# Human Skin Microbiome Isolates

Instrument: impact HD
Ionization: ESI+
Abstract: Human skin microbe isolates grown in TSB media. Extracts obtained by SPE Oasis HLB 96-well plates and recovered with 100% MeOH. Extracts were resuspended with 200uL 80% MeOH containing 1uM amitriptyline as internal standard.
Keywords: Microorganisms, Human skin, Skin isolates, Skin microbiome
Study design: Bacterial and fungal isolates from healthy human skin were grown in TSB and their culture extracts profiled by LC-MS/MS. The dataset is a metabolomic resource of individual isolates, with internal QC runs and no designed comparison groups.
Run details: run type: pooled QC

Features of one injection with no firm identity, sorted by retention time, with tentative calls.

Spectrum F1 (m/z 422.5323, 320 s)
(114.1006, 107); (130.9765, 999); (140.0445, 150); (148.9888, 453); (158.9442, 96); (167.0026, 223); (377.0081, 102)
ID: Reads as inorganic or metal-containing ion. (p = 0.80)

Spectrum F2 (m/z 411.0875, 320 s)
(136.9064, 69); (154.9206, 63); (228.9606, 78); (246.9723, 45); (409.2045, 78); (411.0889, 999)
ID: Reads as inorganic or metal-containing ion. (p = 0.80)

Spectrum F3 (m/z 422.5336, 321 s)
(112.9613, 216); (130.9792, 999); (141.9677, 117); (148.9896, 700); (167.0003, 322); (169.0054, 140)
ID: Reads as inorganic or metal-containing ion. (p = 0.80)
